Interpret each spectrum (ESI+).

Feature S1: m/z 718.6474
strong (>30%): 384.3265 [C26H42NO+] 401.3533 [C26H45N2O+] 665.5970 [C44H77N2O2+ (loss of 2 H2O + NH3)] 701.6193 [C44H81N2O4+ (loss of NH3)]
medium (5-30%): 355.2992 [C25H39O+] 683.6093 [C44H79N2O3+ (loss of H2O + NH3)]
Interpretation: Likely formula C44H80N2O4 ([M+NH4]+, ion C44H84N3O4+). Confidence 0.72. Retention time: 9.6 min.
Ranked candidates for C44H80N2O4 [M+NH4]+: 0.30 CCCCCCC(O)CCCCCCCCCCC(=O)NCc1cccc(CNC(=O)CCCCCCCCCCC(O)CCCCCC)c1; 0.08 CCCCCCC(O)CCCCCCCCCCC(=O)NCc1ccc(CNC(=O)CCCCCCCCCCC(O)CCCCCC)cc1; 0.62 not listed

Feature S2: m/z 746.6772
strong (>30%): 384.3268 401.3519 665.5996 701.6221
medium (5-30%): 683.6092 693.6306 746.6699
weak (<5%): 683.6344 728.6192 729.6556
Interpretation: Neutral losses: C2H7N to 701.6221. Formula candidates: C46H88N3O4+ 0.18. Retention time: 10.0 min.

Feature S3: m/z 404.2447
strong (>30%): 105.0706 [C8H9+] 107.0497 [C7H7O+] 133.0673 145.0694 147.0813 [C10H11O+] 163.0759 [C10H11O2+]
medium (5-30%): 91.0563 121.0631 135.0791 277.1104
Interpretation: Likely formula C23H33NO5 ([M+H]+, ion C23H34NO5+). Confidence 0.88. Retention time: 9.6 min.

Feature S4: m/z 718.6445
strong (>30%): 384.3268 [C26H42NO+] 401.3534 [C26H45N2O+] 665.5964 [C44H77N2O2+ (loss of 2 H2O + NH3)] 701.6189 [C44H81N2O4+ (loss of NH3)]
medium (5-30%): 683.6075 [C44H79N2O3+ (loss of H2O + NH3)]
weak (<5%): 355.2994 367.2981 666.6149
Interpretation: Likely formula C44H80N2O4 ([M+NH4]+, ion C44H84N3O4+). Confidence 0.72. Retention time: 9.6 min.
Ranked candidates for C44H80N2O4 [M+NH4]+: 0.30 CCCCCCC(O)CCCCCCCCCCC(=O)NCc1cccc(CNC(=O)CCCCCCCCCCC(O)CCCCCC)c1; 0.08 CCCCCCC(O)CCCCCCCCCCC(=O)NCc1ccc(CNC(=O)CCCCCCCCCCC(O)CCCCCC)cc1; 0.62 not listed

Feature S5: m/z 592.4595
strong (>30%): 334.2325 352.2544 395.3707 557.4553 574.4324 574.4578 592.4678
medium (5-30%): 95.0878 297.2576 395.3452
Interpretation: Composition C32H66NO6S+; not identified further. A better scan would help confirm this. Retention time: 9.9 min.

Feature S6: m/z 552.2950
strong (>30%): 105.0717 107.0498 [C7H7O+] 133.0652 [C9H9O+] 145.0643 [C10H9O+] 163.0754 [C10H11O2+] 552.2963 [C32H42NO7+ precursor]
medium (5-30%): 121.0673 147.0785 177.0908 [C11H13O2+] 181.0914
Interpretation: Best ion formula, uncertain: C32H42NO7+. A better scan would help confirm this. Confidence 0.79. Retention time: 9.9 min.

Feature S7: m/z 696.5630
strong (>30%): 231.1700 [C11H23N2O3+] 449.3753 [C27H49N2O3+] 679.5378 [C38H71N4O6+ (loss of NH3)]
medium (5-30%): 86.0978 421.3777 467.3795 [C22H51N4O6+] 566.4530 [C32H60N3O5+] 580.4703 [C33H62N3O5+] 651.5504 678.5973
Interpretation: Likely formula C38H70N4O6 ([M+NH4]+, ion C38H74N5O6+). Confidence 0.88. Retention time: 9.8 min.

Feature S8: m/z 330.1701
strong (>30%): 91.0555 105.0696 [C8H9+] 107.0500 [C7H7O+] 121.0661 133.0647 [C9H9O+] 147.0818 163.0766 [C10H11O2+]
medium (5-30%): 145.0656 [C10H9O+] 159.0823 189.0914 [C12H13O2+]
Interpretation: Tentatively c1cc(OCC2CO2)ccc1Cc1ccc(OCC2CO2)cc1 or a related isomer (C19H20O4, [M+NH4]+). Likely class: Benzene and substituted derivatives. Confidence 0.56. Retention time: 9.9 min.
Ranked candidates for C19H20O4 [M+NH4]+: 0.30 c1cc(OCC2CO2)ccc1Cc1ccc(OCC2CO2)cc1; 0.12 c1ccc(OCC2CO2)c(Cc2ccccc2OCC2CO2)c1; 0.07 c1ccc(OCC2CO2)c(Cc2ccc(OCC3CO3)cc2)c1; 0.51 not listed

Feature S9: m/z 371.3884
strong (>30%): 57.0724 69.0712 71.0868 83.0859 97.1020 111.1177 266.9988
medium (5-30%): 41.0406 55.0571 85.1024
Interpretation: Composition C24H51O2+; not identified further. A better scan would help confirm this. Retention time: 9.6 min.

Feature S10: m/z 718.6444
strong (>30%): 384.3263 [C26H42NO+] 401.3531 [C26H45N2O+] 665.5960 [C44H77N2O2+ (loss of 2 H2O + NH3)] 701.6172 [C44H81N2O4+ (loss of NH3)]
medium (5-30%): 355.2983 683.6092 [C44H79N2O3+ (loss of H2O + NH3)]
weak (<5%): 367.3044 684.6017
Interpretation: Likely formula C44H80N2O4 ([M+NH4]+, ion C44H84N3O4+). Confidence 0.72. Retention time: 9.9 min.
Ranked candidates for C44H80N2O4 [M+NH4]+: 0.30 CCCCCCC(O)CCCCCCCCCCC(=O)NCc1cccc(CNC(=O)CCCCCCCCCCC(O)CCCCCC)c1; 0.08 CCCCCCC(O)CCCCCCCCCCC(=O)NCc1ccc(CNC(=O)CCCCCCCCCCC(O)CCCCCC)cc1; 0.62 not listed

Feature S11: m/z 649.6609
strong (>30%): 312.3255 [C20H42NO+] 338.3412 [C22H44NO+]
medium (5-30%): 303.3049 [C22H39+] 321.3159 [C22H41O+]
weak (<5%): 649.6561 [C42H85N2O2+ precursor]
Interpretation: Best ion formula, uncertain: C42H85N2O2+. Confidence 0.62. Retention time: 9.8 min.

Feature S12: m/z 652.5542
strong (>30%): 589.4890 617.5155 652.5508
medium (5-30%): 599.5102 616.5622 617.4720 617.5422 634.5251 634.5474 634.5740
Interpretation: Best ion formula, uncertain: C39H74NO6+. A better scan would help confirm this. Retention time: 10.0 min.

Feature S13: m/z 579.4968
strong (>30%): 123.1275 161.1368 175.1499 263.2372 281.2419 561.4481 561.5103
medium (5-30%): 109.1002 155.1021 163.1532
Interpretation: Best ion formula, uncertain: C36H67O5+. Retention time: 9.8 min.

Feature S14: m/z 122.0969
strong (>30%): 79.0554 [C6H7+ (loss of C2H5N)] 122.0971 [C8H12N+ precursor]
medium (5-30%): 53.0422 77.0401 106.0659 [C7H8N+ (loss of CH4)] 107.0735 [C7H9N+•] 120.0825
weak (<5%): 51.0268 66.0485 81.0712
Interpretation: Best ion formula, uncertain: C8H12N+. The call may need more than this one scan. Confidence 0.63. Retention time: 9.9 min.
Ranked candidates for C8H11N [M+H]+: 0.15 2,4,6-Trimethylpyridine, Cc1cc(C)nc(C)c1; 0.03 2,3,6-trimethylpyridine, Cc1ccc(C)c(C)n1; 0.82 not listed

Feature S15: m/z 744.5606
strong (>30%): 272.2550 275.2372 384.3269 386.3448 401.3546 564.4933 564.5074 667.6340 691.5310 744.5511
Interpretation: Not annotated. Retention time: 9.9 min.

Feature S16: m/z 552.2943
strong (>30%): 107.0498 [C7H7O+] 121.0697 133.0654 [C9H9O+] 145.0667 147.0814 [C10H11O+] 163.0753 [C10H11O2+] 325.1393
medium (5-30%): 105.0710 [C8H9+] 119.0523 159.0805 [C11H11O+]
Interpretation: Best ion formula, uncertain: C32H42NO7+. A better scan would help confirm this. Confidence 0.78. Retention time: 9.9 min.

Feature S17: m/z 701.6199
strong (>30%): 384.3269 [C26H42NO+] 401.3523 [C26H45N2O+] 665.5981 [C44H77N2O2+ (loss of 2 H2O)] 701.6196 [C44H81N2O4+ precursor]
medium (5-30%): 355.3017 [C25H39O+] 683.6123 [C44H79N2O3+ (loss of H2O)]
weak (<5%): 131.0858 367.3002 666.6036 666.6273
Interpretation: Tentatively CCCCCCC(O)CCCCCCCCCCC(=O)NCc1cccc(CNC(=O)CCCCCCCCCCC(O)CCCCCC)c1 or a related isomer (C44H80N2O4, [M+H]+). Confidence 0.55. Retention time: 9.7 min.
Ranked candidates for C44H80N2O4 [M+H]+: 0.55 CCCCCCC(O)CCCCCCCCCCC(=O)NCc1cccc(CNC(=O)CCCCCCCCCCC(O)CCCCCC)c1; 0.05 CCCCCCC(O)CCCCCCCCCCC(=O)NCc1ccc(CNC(=O)CCCCCCCCCCC(O)CCCCCC)cc1; 0.40 not listed

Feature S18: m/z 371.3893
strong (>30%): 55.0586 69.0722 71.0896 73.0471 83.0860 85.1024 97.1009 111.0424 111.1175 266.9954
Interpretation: Composition C24H51O2+; not identified further. A better scan would help confirm this. Retention time: 9.7 min.

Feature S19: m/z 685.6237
strong (>30%): 384.3266 [C26H42NO+] 386.3386 667.6113 [C44H79N2O2+ (loss of H2O)]
medium (5-30%): 105.0691 [C8H9+] 355.2953 [C20H39N2O3+] 401.3477 403.3616 668.6144
weak (<5%): 650.4847 667.4865
Interpretation: Likely formula C44H80N2O3 ([M+H]+, ion C44H81N2O3+). A better scan would help confirm this. Confidence 0.75. Retention time: 9.7 min.
Ranked candidates for C44H80N2O3 [M+H]+: 0.15 CCCCCCCCCCCCCCCCCC(=O)NCc1cccc(CNC(=O)CCCCCCCCCCC(O)CCCCCC)c1; 0.10 CCCCCCCCCCCCCCCCCC(=O)NCc1cccc(CNC(=O)CCCCCCCCCCCCCCCCCO)c1 (in silico); 0.75 not listed

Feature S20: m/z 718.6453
strong (>30%): 384.3275 [C26H42NO+] 401.3520 [C26H45N2O+] 665.5963 [C44H77N2O2+ (loss of 2 H2O + NH3)] 701.6175 [C44H81N2O4+ (loss of NH3)]
medium (5-30%): 683.6063 [C44H79N2O3+ (loss of H2O + NH3)]
weak (<5%): 355.2993 [C25H39O+] 367.3021 381.3839
Interpretation: Likely formula C44H80N2O4 ([M+NH4]+, ion C44H84N3O4+). Confidence 0.72. Retention time: 9.9 min.
Ranked candidates for C44H80N2O4 [M+NH4]+: 0.30 CCCCCCC(O)CCCCCCCCCCC(=O)NCc1cccc(CNC(=O)CCCCCCCCCCC(O)CCCCCC)c1; 0.08 CCCCCCC(O)CCCCCCCCCCC(=O)NCc1ccc(CNC(=O)CCCCCCCCCCC(O)CCCCCC)cc1; 0.62 not listed

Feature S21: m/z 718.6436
strong (>30%): 384.3262 [C26H42NO+] 401.3530 [C26H45N2O+] 665.5947 [C44H77N2O2+ (loss of 2 H2O + NH3)] 701.6165 [C44H81N2O4+ (loss of NH3)]
medium (5-30%): 683.6084 [C44H79N2O3+ (loss of H2O + NH3)]
weak (<5%): 355.2988 367.3005 666.6007
Interpretation: Likely formula C44H80N2O4 ([M+NH4]+, ion C44H84N3O4+). Confidence 0.72. Retention time: 9.9 min.
Ranked candidates for C44H80N2O4 [M+NH4]+: 0.30 CCCCCCC(O)CCCCCCCCCCC(=O)NCc1cccc(CNC(=O)CCCCCCCCCCC(O)CCCCCC)c1; 0.08 CCCCCCC(O)CCCCCCCCCCC(=O)NCc1ccc(CNC(=O)CCCCCCCCCCC(O)CCCCCC)cc1; 0.62 not listed

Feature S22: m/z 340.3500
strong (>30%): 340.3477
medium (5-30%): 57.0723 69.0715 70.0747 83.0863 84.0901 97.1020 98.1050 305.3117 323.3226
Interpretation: Neutral losses: NH3 to 323.3226, H2O + NH3 to 305.3117. Fragments with one fitting formula: 97.1020 C7H13+, 83.0863 C6H11+. Retention time: 9.8 min.

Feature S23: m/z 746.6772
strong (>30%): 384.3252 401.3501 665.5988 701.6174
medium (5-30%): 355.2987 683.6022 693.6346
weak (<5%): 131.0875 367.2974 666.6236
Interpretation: Neutral losses: C2H7N to 701.6174. Formula candidates: C44H93NO5P+ 0.12. Retention time: 9.7 min.

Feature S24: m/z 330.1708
strong (>30%): 91.0546 [C7H7+] 105.0706 [C8H9+] 107.0493 [C7H7O+] 121.0650 [C8H9O+] 133.0649 [C9H9O+] 159.0792 163.0758 [C10H11O2+]
medium (5-30%): 171.0790 189.0898 330.1671 [C19H24NO4+ precursor]
Interpretation: Tentatively c1cc(OCC2CO2)ccc1Cc1ccc(OCC2CO2)cc1 or a related isomer (C19H20O4, [M+NH4]+). Likely class: Benzene and substituted derivatives. Confidence 0.56. Retention time: 9.7 min.
Ranked candidates for C19H20O4 [M+NH4]+: 0.30 c1cc(OCC2CO2)ccc1Cc1ccc(OCC2CO2)cc1; 0.12 c1ccc(OCC2CO2)c(Cc2ccccc2OCC2CO2)c1; 0.07 c1ccc(OCC2CO2)c(Cc2ccc(OCC3CO3)cc2)c1; 0.51 not listed

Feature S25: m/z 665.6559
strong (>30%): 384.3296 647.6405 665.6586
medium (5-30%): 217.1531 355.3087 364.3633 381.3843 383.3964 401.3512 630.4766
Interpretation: Composition C42H85N2O3+; not identified further. A better scan would help confirm this. Retention time: 9.7 min.

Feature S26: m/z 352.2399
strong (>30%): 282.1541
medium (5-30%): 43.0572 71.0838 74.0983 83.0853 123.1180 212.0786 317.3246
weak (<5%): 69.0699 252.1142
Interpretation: Fragments with one fitting formula: 123.1180 C9H15+, 83.0853 C6H11+. Retention time: 10.0 min.

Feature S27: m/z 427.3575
strong (>30%): 69.0710 [C5H9+] 83.0866 [C6H11+] 271.2059 [C19H27O+] 427.3604 [C29H47O2+ precursor]
medium (5-30%): 107.0839 135.1184 159.1138 253.1926 325.2454 355.2878
Interpretation: Likely formula C29H46O2 ([M+H]+, ion C29H47O2+). Likely class: Steroids and steroid derivatives. Confidence 0.90. Retention time: 9.9 min.
Ranked candidates for C29H46O2 [M+H]+: 0.10 6-Hydroxystigmasta-4,22-dien-3-one, CCC(C=CC(C)C1CCC2C3CC(O)C4=CC(=O)CCC4(C)C3CCC12C)C(C)C; 0.10 7-Oxostigmasterol, CCC(C=CC(C)C1CCC2C3C(=O)C=C4CC(O)CCC4(C)C3CCC12C)C(C)C; 0.07 CCC(C=CC(C)C1CCC2C3CC(=O)C4CC5OC5CC4(C)C3CCC12C)C(C)C; 0.04 CCC(C=CC(C)C1CCC2C3CC=C4CC(O)CC(=O)C4(C)C3CCC12C)C(C)C; 0.69 not listed

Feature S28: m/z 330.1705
strong (>30%): 105.0702 [C8H9+] 107.0500 [C7H7O+] 133.0648 [C9H9O+] 163.0744
medium (5-30%): 91.0554 [C7H7+] 103.0523 121.0670 145.0649 [C10H9O+] 159.0821 189.0925 [C12H13O2+]
Interpretation: Tentatively c1cc(OCC2CO2)ccc1Cc1ccc(OCC2CO2)cc1 or a related isomer (C19H20O4, [M+NH4]+). Likely class: Benzene and substituted derivatives. Confidence 0.55. Retention time: 10.0 min.
Ranked candidates for C19H20O4 [M+NH4]+: 0.30 c1cc(OCC2CO2)ccc1Cc1ccc(OCC2CO2)cc1; 0.12 c1ccc(OCC2CO2)c(Cc2ccccc2OCC2CO2)c1; 0.07 c1ccc(OCC2CO2)c(Cc2ccc(OCC3CO3)cc2)c1; 0.51 not listed

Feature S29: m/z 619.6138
strong (>30%): 282.2801 [C18H36NO+] 338.3415 [C22H44NO+]
medium (5-30%): 97.1034 163.1525 226.2157 [C14H28NO+] 247.2336 251.2261 265.2501 303.3037 [C22H39+] 321.3298
Interpretation: Likely formula C40H78N2O2 ([M+H]+, ion C40H79N2O2+). Confidence 0.72. Retention time: 9.8 min.

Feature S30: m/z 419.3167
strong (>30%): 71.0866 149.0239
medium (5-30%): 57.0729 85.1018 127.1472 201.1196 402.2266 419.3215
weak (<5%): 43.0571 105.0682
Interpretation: Formula candidates: C26H43O4+ 0.66. The first would be C26H42O4 as [M+H]+. Assuming C26H43O4+: peaks explained: 149.0239 C8H5O3+, 85.1018 C6H13+, 71.0866 C5H11+. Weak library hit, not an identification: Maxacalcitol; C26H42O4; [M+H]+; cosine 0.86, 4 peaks. Retention time: 9.7 min.

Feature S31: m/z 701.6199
strong (>30%): 384.3252 [C26H42NO+] 401.3517 [C26H45N2O+] 665.5956 [C44H77N2O2+ (loss of 2 H2O)] 701.6176 [C44H81N2O4+ precursor]
medium (5-30%): 355.2983 683.6054 [C44H79N2O3+ (loss of H2O)]
weak (<5%): 131.0858 367.2996 666.5933
Interpretation: Tentatively CCCCCCC(O)CCCCCCCCCCC(=O)NCc1cccc(CNC(=O)CCCCCCCCCCC(O)CCCCCC)c1 or a related isomer (C44H80N2O4, [M+H]+). Confidence 0.55. Retention time: 10.0 min.
Ranked candidates for C44H80N2O4 [M+H]+: 0.55 CCCCCCC(O)CCCCCCCCCCC(=O)NCc1cccc(CNC(=O)CCCCCCCCCCC(O)CCCCCC)c1; 0.05 CCCCCCC(O)CCCCCCCCCCC(=O)NCc1ccc(CNC(=O)CCCCCCCCCCC(O)CCCCCC)cc1; 0.40 not listed

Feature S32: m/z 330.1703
strong (>30%): 91.0542 [C7H7+] 105.0700 [C8H9+] 107.0484 [C7H7O+] 121.0647 [C8H9O+] 133.0631 163.0754 [C10H11O2+] 189.0911 [C12H13O2+]
medium (5-30%): 77.0398 [C6H5+] 131.0860 [C10H11+] 159.0799 [C11H11O+]
Interpretation: Composition C19H24NO4+; not identified further. Confidence 1.00. Retention time: 10.0 min.

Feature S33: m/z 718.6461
strong (>30%): 384.3261 [C26H42NO+] 401.3535 [C26H45N2O+] 665.5978 [C44H77N2O2+ (loss of 2 H2O + NH3)] 701.6180 [C44H81N2O4+ (loss of NH3)]
medium (5-30%): 683.6061 [C44H79N2O3+ (loss of H2O + NH3)]
weak (<5%): 355.2979
Interpretation: Likely formula C44H80N2O4 ([M+NH4]+, ion C44H84N3O4+). Confidence 0.72. Retention time: 9.7 min.
Ranked candidates for C44H80N2O4 [M+NH4]+: 0.30 CCCCCCC(O)CCCCCCCCCCC(=O)NCc1cccc(CNC(=O)CCCCCCCCCCC(O)CCCCCC)c1; 0.08 CCCCCCC(O)CCCCCCCCCCC(=O)NCc1ccc(CNC(=O)CCCCCCCCCCC(O)CCCCCC)cc1; 0.62 not listed

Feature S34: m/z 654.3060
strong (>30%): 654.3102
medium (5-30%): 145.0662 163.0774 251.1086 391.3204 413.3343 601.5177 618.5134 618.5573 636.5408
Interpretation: Best ion formula, uncertain: C39H44NO8+. Retention time: 9.7 min.

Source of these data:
Source given for the study: unidentified soil organisms
Mass spectrometer: TripleTOF 5600
Material: soil
Method: positive mode, TripleTOF 5600
Dataset: Nitrogen deposition soil samples
Accession: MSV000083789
